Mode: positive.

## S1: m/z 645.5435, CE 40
strong (>30%): 645.5445 [precursor]
weak (<5%): 55.0553 [C4H7+] 57.0709 [C4H9+] 67.0553 [C5H7+] 69.0709 [C5H9+] 71.0865 [C5H11+] 79.0549 [C6H7+] 81.0709 [C6H9+] 95.0867 [C7H11+] 103.9906 109.1021 [C8H13+] 157.0518 232.9421 301.7758 301.8168
-> Ion formula C39H74NaO5+; adduct and structure open. This ion alone may not settle the call. Retention time: 463 s.

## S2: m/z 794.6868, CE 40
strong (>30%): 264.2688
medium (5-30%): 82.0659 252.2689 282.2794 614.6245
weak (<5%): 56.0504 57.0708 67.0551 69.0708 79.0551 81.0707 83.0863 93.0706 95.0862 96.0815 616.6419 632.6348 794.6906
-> Ion formula C48H92NO7+; adduct and structure open. Retention time: 466 s.

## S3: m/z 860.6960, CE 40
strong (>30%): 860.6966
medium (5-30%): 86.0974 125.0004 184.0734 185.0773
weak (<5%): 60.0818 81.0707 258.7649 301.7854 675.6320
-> Fragments with one fitting formula: 86.0974 C5H12N+, 81.0707 C6H9+. No confident formula. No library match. Retention time: 464 s.

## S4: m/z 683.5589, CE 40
strong (>30%): 683.5588 [precursor]
weak (<5%): 55.0553 [C4H7+] 57.0708 [C4H9+] 59.0611 60.0818 67.0549 [C5H7+] 69.0707 [C5H9+] 75.9485 75.9533 79.0551 [C6H7+] 81.0707 [C6H9+] 83.0864 [C6H11+] 85.1022 [C6H13+] 91.0547 [C7H7+] 93.0710 [C7H9+] 95.0860 [C7H11+] 97.1021 [C7H13+] 102.1285 107.0862 [C8H11+] 131.0867 [C10H11+] 151.9244 304.1300 [C15H21NaO5+•]
-> Best ion formula, uncertain: C42H76NaO5+. This ion alone may not settle the call. Retention time: 461 s.

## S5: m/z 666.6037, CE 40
strong (>30%): 55.0552 [C4H7+] 67.0551 [C5H7+] 69.0708 [C5H9+] 81.0708 [C6H9+] 83.0864 [C6H11+] 95.0863 [C7H11+] 102.1284 339.2901 367.3215 631.5681 [C41H75O4+ (loss of H2O + NH3)]
medium (5-30%): 57.0345 [C3H5O+] 57.0708 [C4H9+] 71.0864 [C5H11+] 79.0550 [C6H7+] 93.0706 [C7H9+] 97.1020 [C7H13+] 107.0861 [C8H11+] 109.1018 [C8H13+] 121.1016 [C9H13+] 135.1173 [C10H15+] 311.2581 395.3546 [C25H47O3+]
-> Ion formula C41H80NO5+; adduct and structure open. Retention time: 465 s.

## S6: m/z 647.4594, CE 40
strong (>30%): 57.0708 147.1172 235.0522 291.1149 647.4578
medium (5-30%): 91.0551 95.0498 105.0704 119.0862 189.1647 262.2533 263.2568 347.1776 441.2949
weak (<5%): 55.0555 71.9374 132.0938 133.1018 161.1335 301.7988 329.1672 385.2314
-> Fragments with one fitting formula: 161.1335 C12H17+, 133.1018 C10H13+, 119.0862 C9H11+, 105.0704 C8H9+, 95.0498 C6H7O+, 91.0551 C7H7+. Often a marker: 91.0551 (benzyl or tropylium); isomers are possible. No confident formula. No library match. Retention time: 462 s.

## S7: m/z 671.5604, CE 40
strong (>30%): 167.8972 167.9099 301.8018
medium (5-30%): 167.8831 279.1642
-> Best ion formula, uncertain: C41H76NaO5+. This ion alone may not settle the call. The spectrum may be mixed. Retention time: 466 s.

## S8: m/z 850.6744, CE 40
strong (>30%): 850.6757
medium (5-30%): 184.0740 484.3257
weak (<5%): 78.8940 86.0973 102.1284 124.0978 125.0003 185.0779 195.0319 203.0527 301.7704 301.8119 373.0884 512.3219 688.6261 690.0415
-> Fragments with one fitting formula: 102.1284 C6H16N+, 86.0973 C5H12N+. No confident formula. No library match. Retention time: 461 s.

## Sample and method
Species: Homo sapiens; Rickettsia parkeri
Acquired on: Thermo Q Exactive HF hybrid Orbitrap
Strain: A549
Time: 4 days
Material: A549 cells
Treatment: Rickettsia parkeri infection
Dataset: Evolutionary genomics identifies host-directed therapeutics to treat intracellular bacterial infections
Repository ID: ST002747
